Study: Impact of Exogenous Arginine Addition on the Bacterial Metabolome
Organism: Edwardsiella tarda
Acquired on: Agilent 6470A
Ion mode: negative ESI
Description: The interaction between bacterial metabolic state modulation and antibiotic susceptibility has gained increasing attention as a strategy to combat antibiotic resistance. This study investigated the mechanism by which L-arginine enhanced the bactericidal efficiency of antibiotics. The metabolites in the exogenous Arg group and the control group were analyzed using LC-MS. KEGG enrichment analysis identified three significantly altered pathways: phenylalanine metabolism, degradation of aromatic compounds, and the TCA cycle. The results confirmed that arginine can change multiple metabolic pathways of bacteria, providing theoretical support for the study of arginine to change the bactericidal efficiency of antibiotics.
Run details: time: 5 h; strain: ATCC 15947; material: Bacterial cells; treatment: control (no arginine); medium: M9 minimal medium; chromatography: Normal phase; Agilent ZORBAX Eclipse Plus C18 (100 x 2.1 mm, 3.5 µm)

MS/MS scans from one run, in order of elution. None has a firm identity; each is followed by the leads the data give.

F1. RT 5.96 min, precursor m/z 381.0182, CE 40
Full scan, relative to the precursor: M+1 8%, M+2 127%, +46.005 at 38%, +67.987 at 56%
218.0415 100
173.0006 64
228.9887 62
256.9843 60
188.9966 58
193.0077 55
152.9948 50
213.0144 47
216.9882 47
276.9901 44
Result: Ranked ion formulas (unconfirmed): C17H14ClO6S-, score 0.17.

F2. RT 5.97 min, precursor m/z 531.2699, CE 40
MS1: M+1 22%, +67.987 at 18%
295.2639 100 C19H35O2-
463.2825 36 C23H44O7P- loss of CHNaO2
78.9579 4 O3P-
531.2702 4 C24H45NaO9P- precursor
185.0212 3
217.9769 3
110.9842 3
217.9385 3
Result: Ion C24H45NaO9P-, likely [M-H+HCOONa]- of C23H45O7P; structure open. This ion alone may not settle the call.

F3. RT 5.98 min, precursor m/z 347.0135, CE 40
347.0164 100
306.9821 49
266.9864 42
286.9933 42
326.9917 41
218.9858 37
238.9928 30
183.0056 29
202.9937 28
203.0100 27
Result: Reads as metal adduct ion. The spectrum may be mixed.

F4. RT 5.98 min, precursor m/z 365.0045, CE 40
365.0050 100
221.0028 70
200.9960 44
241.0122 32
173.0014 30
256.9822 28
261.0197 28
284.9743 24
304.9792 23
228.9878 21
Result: Reads as metal adduct ion. The spectrum may be mixed.

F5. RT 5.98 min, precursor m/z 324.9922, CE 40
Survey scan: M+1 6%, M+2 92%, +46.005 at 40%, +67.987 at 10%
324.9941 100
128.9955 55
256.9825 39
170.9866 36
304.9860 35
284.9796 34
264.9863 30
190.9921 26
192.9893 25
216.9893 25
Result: Reads as metal adduct ion. A better scan would help confirm this.

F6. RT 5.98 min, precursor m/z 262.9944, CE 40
242.9839 100
262.9942 75 C8H2F7O2- precursor
194.9868 56
222.9990 50
202.9922 47 C6HF6O- loss of C2HFO
222.9810 41
128.9947 27
166.9918 25
218.9856 24
214.9923 23
Result: Ion formula probably C8H2F7O2-. A better scan would help confirm this. The spectrum may be mixed.

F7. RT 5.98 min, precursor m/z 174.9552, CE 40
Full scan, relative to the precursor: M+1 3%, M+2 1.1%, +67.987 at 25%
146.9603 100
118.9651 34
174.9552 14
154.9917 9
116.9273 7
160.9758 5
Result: Probably not a sample metabolite as such: calcium adduct ion, CaC3H3O6-.

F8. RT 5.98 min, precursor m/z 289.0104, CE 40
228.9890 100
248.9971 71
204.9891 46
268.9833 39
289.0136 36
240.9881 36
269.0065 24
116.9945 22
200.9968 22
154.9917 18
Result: Mass differences fit C2H4O2 to 228.9890. The spectrum may be mixed.

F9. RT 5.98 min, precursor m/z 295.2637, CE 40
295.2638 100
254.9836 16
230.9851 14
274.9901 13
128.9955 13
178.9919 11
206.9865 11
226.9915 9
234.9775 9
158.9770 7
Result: Ion C19H35O2-, likely [M-H]- of C19H36O2; structure open. The spectrum may be mixed.

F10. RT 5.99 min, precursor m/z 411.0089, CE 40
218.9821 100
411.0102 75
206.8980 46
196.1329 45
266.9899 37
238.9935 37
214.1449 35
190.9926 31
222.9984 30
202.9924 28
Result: No confident match or formula. The spectrum may be mixed.

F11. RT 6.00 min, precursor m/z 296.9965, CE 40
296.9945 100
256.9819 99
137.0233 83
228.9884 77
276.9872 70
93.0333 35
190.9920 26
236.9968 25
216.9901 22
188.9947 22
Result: The ion is C8H4F3N2O7-. This ion alone may not settle the call. The spectrum may be mixed.

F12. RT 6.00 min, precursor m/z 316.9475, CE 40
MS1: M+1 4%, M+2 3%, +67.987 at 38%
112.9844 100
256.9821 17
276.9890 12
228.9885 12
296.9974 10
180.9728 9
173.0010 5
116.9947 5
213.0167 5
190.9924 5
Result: Probably not a sample metabolite as such: salt cluster ion, C5HO6F6Na2-.

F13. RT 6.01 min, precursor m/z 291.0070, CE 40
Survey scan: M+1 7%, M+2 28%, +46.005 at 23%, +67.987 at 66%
186.9980 100
207.0045 72 C6H4F4NaO2- loss of CH2F2O2
166.9916 61 C6F5- loss of CH6FNaO4
115.9194 44
250.9934 42
291.0081 38 C7H6F6NaO4- precursor
204.9889 35
116.9945 29
230.9860 28 C5H2F6NaO2- loss of C2H4O2
202.9923 27
Result: Ion formula probably C7H6F6NaO4-. This ion alone may not settle the call.

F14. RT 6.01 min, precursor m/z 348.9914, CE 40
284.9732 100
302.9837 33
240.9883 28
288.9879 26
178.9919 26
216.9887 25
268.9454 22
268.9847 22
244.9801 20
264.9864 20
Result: Mass differences fit CH2O2 to 302.9837, CH2O2 + H2O to 284.9732. The spectrum may be mixed.

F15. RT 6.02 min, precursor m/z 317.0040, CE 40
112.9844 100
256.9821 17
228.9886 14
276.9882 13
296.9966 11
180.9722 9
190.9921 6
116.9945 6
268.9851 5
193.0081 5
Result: Unassigned. The spectrum may be mixed.

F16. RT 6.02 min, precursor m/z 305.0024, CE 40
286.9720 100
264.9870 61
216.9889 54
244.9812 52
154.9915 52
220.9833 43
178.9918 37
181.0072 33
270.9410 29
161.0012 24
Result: Mass differences fit C2H4O2 to 244.9812. The spectrum may be mixed.

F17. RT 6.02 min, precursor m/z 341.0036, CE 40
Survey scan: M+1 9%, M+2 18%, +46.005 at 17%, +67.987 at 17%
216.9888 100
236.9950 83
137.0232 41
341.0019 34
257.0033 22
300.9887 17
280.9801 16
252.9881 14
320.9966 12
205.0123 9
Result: Mass differences fit HF to 320.9966, C2H4O2 to 280.9801.

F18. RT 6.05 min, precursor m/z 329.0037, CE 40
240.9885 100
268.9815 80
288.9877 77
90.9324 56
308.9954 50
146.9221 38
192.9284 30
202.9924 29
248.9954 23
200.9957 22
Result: Mass differences fit HF to 308.9954, C2H4O2 to 268.9815. The spectrum may be mixed.

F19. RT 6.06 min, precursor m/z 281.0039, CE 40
240.9884 100
281.0053 52 C8H4F7O3- precursor
260.9997 43 C8H3F6O3- loss of HF
232.9825 24 C7F7O- loss of CH4O2
221.0037 15 C6H3F6O2- loss of C2HFO
194.9868 14
166.9916 14
200.9968 14
116.9944 14 C5F3- loss of C3H4F4O3
204.9889 13 C6F7- loss of C2H4O3
Result: Ion formula probably C8H4F7O3-. This ion alone may not settle the call. The spectrum may be mixed.

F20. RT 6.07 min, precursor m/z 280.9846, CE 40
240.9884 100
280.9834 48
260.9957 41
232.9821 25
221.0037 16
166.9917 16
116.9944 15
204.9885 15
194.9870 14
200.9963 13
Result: No confident match or formula. The spectrum may be mixed.

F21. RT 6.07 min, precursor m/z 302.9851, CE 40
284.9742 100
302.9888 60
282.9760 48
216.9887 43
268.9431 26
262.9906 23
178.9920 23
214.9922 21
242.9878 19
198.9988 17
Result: Reads as metal adduct ion. The spectrum may be mixed.

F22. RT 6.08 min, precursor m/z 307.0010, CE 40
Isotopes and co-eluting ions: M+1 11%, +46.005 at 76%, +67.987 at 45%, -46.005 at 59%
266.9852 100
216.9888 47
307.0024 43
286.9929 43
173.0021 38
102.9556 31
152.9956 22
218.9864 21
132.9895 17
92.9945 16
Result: Mass differences fit HF to 286.9929.

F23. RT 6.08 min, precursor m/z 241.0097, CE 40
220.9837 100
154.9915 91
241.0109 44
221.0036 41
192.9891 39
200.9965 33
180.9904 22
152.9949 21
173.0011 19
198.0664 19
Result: The ion is C6H4F7O2-. The spectrum may be mixed.

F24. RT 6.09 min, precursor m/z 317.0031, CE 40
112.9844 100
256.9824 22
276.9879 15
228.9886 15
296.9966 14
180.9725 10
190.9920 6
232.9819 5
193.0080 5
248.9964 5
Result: Not annotated. The spectrum may be mixed.

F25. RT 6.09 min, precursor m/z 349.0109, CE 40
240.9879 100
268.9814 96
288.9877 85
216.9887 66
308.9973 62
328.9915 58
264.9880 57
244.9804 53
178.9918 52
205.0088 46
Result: Mass differences fit C2H4O2 to 288.9877. The spectrum may be mixed.

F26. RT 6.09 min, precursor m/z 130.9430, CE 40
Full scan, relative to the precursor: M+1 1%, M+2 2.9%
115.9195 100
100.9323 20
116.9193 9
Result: Reads as inorganic or metal-containing ion.

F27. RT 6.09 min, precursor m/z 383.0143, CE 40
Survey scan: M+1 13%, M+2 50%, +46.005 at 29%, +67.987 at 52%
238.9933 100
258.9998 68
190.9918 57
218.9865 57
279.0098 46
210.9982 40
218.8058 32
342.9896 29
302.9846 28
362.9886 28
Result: Ranked ion formulas (unconfirmed): C20H12ClO4S-, score 0.39.

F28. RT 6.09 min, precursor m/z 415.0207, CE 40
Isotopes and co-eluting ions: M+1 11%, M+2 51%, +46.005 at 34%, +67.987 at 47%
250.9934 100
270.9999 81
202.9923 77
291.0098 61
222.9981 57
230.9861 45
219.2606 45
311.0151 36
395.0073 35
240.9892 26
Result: Ranked ion formulas (unconfirmed): C11H16N2O11PS-, score 0.13.

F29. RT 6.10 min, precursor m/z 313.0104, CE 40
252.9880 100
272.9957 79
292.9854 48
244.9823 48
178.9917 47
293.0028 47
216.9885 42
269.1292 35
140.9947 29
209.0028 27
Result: Mass differences fit HF to 293.0028, C2H4O2 to 252.9880. The spectrum may be mixed.

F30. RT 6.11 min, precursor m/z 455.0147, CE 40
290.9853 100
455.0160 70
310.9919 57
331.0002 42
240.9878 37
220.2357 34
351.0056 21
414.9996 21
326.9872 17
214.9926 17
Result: Unknown. The spectrum may be mixed.

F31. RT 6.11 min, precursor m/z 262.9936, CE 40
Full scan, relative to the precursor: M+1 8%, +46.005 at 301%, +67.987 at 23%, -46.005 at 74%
242.9840 100 C6H2F6NaO2- loss of HF
262.9934 50 C6H3F7NaO2- precursor
222.9984 46 C6H2F7O- loss of HNaO
202.9922 41 C6HF6O- loss of H2FNaO
194.9868 33 C4HF6O2- loss of C2H2FNa
222.9805 19
214.9928 17 C4H2F7O2- loss of C2HNa
128.9946 16
166.9918 15
156.9896 9
Result: Ion formula probably C6H3F7NaO2-. This ion alone may not settle the call.

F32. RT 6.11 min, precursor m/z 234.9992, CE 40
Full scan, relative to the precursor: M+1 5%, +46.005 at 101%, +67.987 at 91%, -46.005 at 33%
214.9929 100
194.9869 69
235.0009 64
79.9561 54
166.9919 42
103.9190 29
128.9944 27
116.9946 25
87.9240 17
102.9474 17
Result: Mass differences fit HF to 214.9929.

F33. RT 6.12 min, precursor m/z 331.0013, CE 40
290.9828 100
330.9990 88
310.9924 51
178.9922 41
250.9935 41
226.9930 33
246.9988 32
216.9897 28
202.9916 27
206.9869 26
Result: Reads as metal adduct ion. The spectrum may be mixed.

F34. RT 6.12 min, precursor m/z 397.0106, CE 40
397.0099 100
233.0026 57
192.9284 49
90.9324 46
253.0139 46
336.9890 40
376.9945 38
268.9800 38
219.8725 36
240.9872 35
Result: Reads as metal adduct ion. The spectrum may be mixed.
